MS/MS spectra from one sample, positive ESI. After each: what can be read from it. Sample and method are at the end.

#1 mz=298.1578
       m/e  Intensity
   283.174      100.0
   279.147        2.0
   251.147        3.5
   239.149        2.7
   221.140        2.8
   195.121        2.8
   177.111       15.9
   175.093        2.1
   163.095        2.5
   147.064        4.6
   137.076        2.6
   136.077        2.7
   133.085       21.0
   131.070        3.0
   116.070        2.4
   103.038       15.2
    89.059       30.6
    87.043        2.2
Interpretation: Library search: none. No formula scored well. Fragments with one fitting formula: 89.059 C4H9O2+. Possible markers: 89.059 (polyethylene glycol unit). Elutes at 2.4 min.

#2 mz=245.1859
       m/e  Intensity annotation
   245.185       59.8 precursor
   237.121        3.1
   235.179        4.2
   234.078        2.6
   225.836        2.2
   221.103        5.1
   218.135        3.5
   217.062        2.4
   209.123        3.0
   207.053        2.8
   205.003        3.1
   204.926        3.8
   202.107        2.2
   199.182        2.7
   198.031        3.3
   196.091        3.6
   187.098        3.2
   184.182        3.5
   174.992        3.1
   171.116        3.7
   163.087        3.5
   151.018        3.3
   139.080        2.5
   132.077        2.7
   120.080        2.7
   110.021        3.3
   109.101        4.9   C8H13+
    87.101        3.2
    86.096      100.0  C5H12N+
    85.027       15.6  C4H5O2+
Interpretation: Likely formula C12H24N2O3 ([M+H]+, ion C12H25N2O3+). A better scan would help confirm this. (p = 0.85). Elutes at 2.4 min.
Possible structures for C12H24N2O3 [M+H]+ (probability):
Leucylleucine, CC(C)CC(N)C(=O)NC(CC(C)C)C(=O)O 0.24
H-Leu-Ile-OH, CCC(C)C(NC(=O)C(N)CC(C)C)C(=O)O 0.07
H-Ile-Leu-OH, CCC(C)C(N)C(=O)NC(CC(C)C)C(=O)O 0.05
not listed 0.64

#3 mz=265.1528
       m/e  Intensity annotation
   265.151       23.9 precursor
   250.141        2.1
   219.149        4.9 C13H19N2O+ loss of CH2O2
   130.048        6.0 C5H8NO3+
   121.084       16.0
   120.080      100.0  C8H10N+
   118.087        7.4 C5H12NO2+
   116.073        2.4
   104.052        2.3
Interpretation: [M+H]+ of C14H20N2O3; probably Phenylalanylvaline, CC(C)C(NC(=O)C(N)Cc1ccccc1)C(=O)O or a near isomer. Class: Carboxylic acids and derivatives. (p = 0.79). Elutes at 2.4 min.
Possible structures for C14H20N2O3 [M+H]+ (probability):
Phenylalanylvaline, CC(C)C(NC(=O)C(N)Cc1ccccc1)C(=O)O 0.79
not listed 0.21

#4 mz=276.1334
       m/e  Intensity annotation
   274.129        8.0
   273.046       10.0
   269.883        8.0
   267.143       10.0
   265.014        7.3
   258.121        7.3 C14H16N3O2+ loss of H2O
   245.092        6.3 C13H13N2O3+ loss of CH5N
   244.139        6.3
   237.029        8.0
   230.128        7.0 C13H16N3O+ loss of CH2O2
   229.123        9.3
   221.081       17.6
   215.082        7.0
   209.798       15.0
   209.152        8.6
   207.047        9.3
   205.099       15.9
   205.048        6.3
   202.123        9.0
   198.959        8.0
   195.952       11.0
   189.079       13.3
   188.069      100.0 C11H10NO2+ loss of C3H8N2O
   172.089        8.6
   171.093        7.3
   163.001        8.0
   162.028        9.6 C7H4N3O2+
   159.093        8.3
   152.103        9.3
   146.059       31.6  C9H8NO+
   145.081        7.6
   144.079       37.5 C10H10N+
   143.993        6.0
   130.061       13.3
   118.066       11.3
    84.080        7.6  C5H10N+
Interpretation: Likely formula C14H17N3O3 ([M+H]+, ion C14H18N3O3+). (p = 0.75). Elutes at 2.4 min.
Possible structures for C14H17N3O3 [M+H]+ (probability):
Alanyl-tryptophan, CC(N)C(=O)NC(Cc1c[nH]c2ccccc12)C(=O)O 0.43
2-(3-aminopropanoylamino)-3-(1H-indol-3-yl)propanoic acid, NCCC(=O)NC(Cc1c[nH]c2ccccc12)C(=O)O (in silico) 0.03
not listed 0.54

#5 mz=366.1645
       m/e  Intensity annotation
   364.205        5.5
   364.043        6.6
   348.159       14.3
   286.131        5.5
   277.116       29.2 C14H17N2O4+ loss of C3H7NO2
   275.207        5.9
   269.137        7.2 C14H21O5+ loss of C3H3N3O
   260.120       12.5
   259.104       23.5 C11H17NO6+•
   249.120       24.3
   240.010        9.2
   237.124       31.6 C15H15N3+•
   232.115       10.1
   231.166        5.9
   231.111       32.2 C13H15N2O2+
   219.072        5.7
   215.124        6.8
   206.077        6.8 C6H12N3O5+
   205.104        7.0
   194.040        5.7 C4H8N3O6+
   186.090       13.2 C12H12NO+
   182.080        8.1 C9H12NO3+
   177.096        8.3
   175.998        6.1
   165.144        6.6
   161.066        5.9
   159.111        6.4
   155.085        5.7  C12H11+
   147.987        7.9 C3H2NO6+
   139.076        5.3
   129.100        6.1
   127.086        7.0 C6H11N2O+
   120.080      100.0  C8H10N+
    90.055       34.0 C3H8NO2+
    85.108        5.9
    84.043        5.3  C4H6NO+
Interpretation: Likely formula C17H23N3O6 ([M+H]+, ion C17H24N3O6+). (p = 0.79). Elutes at 2.3 min.
Possible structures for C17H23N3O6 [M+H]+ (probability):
Glu-Phe-Ala, CC(NC(=O)C(Cc1ccccc1)NC(=O)C(N)CCC(=O)O)C(=O)O 0.19
Phe-Glu-Ala, CC(NC(=O)C(CCC(=O)O)NC(=O)C(N)Cc1ccccc1)C(=O)O 0.07
COC(=O)CNC(=O)C(Cc1ccccc1)NC(=O)C(N)CCC(=O)O (in silico) 0.04
CC(NC(=O)C(Cc1ccccc1)NC(=O)CCC(N)C(=O)O)C(=O)O (in silico) 0.03
not listed 0.67

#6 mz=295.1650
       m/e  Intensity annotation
   295.168       26.8
   278.224        6.6
   277.116       14.0
   263.096        7.1
   243.137        6.6
   235.055        8.8
   233.884        8.1
   231.111        8.8 C13H15N2O2+ loss of C2H8O2
   219.098        8.4
   209.945        6.4
   206.131        8.8
   200.082        8.6
   194.086        7.6
   192.098       21.4
   191.004        6.6
   184.075        8.8 C12H10NO+
   182.079       17.7 C9H12NO3+
   180.917        8.8
   177.996        8.1
   167.007        7.1
   166.085       31.7 C9H12NO2+
   166.057        6.4
   164.037        7.1
   146.097       22.6
   143.118        6.6 C7H15N2O+
   143.084        6.4  C11H11+
   138.057        6.4
   129.067       10.1
   123.047        6.4
   121.051        6.4
   120.081       44.2
   116.965        7.9
   110.070       21.4
    86.095      100.0  C5H12N+
    84.045       10.6
    75.047        8.4
Interpretation: Likely formula C15H22N2O4 ([M+H]+, ion C15H23N2O4+). Class: Carboxylic acids and derivatives. A better scan would help confirm this. (p = 0.89). Elutes at 2.3 min.

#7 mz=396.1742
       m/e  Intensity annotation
   396.172       38.5 precursor
   394.156       10.9
   356.120       12.7
   341.154        9.0
   323.130        7.1
   315.172        9.3
   291.253        8.7
   286.157       10.2
   281.114        8.4
   279.195        7.5
   276.975        9.0
   249.114       11.8 C17H15NO+•
   247.197        6.8
   243.017       10.9
   237.096        8.7 C9H17O7+
   232.091        9.0 C8H14N3O5+
   231.098      100.0 C12H13N3O2+•
   225.123        6.8 C11H17N2O3+
   222.982        7.1
   219.141        9.6
   214.091        9.6 C6H16NO7+
   204.106       14.0
   203.101       37.9 C8H15N2O4+
   166.084       45.0
   159.076       16.8 C6H11N2O3+
   146.931        8.7
   145.026       10.6
   140.070       23.0 C7H10NO2+
   137.084       10.2
   136.085        8.7 C7H10N3+
   130.060        7.5 C4H8N3O2+
   121.081        6.8
   120.080       11.8  C8H10N+
   119.072        8.7
   110.069        8.1
    75.060        8.1
Interpretation: Best ion formula, uncertain: C18H26N3O7+. A better scan would help confirm this. (p = 0.50). Elutes at 2.4 min.
Possible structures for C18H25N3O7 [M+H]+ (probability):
Thr-Glu-Phe, CC(O)C(N)C(=O)NC(CCC(=O)O)C(=O)NC(Cc1ccccc1)C(=O)O 0.07
Glu-Thr-Phe, CC(O)C(NC(=O)C(N)CCC(=O)O)C(=O)NC(Cc1ccccc1)C(=O)O 0.03
not listed 0.90

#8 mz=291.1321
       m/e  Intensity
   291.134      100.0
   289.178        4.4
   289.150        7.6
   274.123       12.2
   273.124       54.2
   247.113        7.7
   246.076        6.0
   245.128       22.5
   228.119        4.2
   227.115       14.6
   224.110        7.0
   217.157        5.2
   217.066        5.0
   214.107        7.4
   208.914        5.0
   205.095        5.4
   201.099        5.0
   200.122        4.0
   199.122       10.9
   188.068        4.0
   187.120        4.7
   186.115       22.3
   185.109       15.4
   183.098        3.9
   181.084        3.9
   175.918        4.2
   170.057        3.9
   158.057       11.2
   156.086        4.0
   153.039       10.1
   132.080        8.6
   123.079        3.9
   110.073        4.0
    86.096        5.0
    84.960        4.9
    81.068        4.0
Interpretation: Best ion formula, uncertain: C15H19N2O4+. A better scan would help confirm this. Elutes at 2.3 min.

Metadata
Organism: Homo sapiens
Instrument: maXis
Study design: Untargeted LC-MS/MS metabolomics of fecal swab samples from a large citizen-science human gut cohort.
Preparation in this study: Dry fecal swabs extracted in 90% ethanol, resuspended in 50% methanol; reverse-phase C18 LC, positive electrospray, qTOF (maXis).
Material: feces
Extract: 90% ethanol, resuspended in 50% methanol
Clinical group: unhealthy (not otherwise specified)
Project: AmericanGut3K dataset
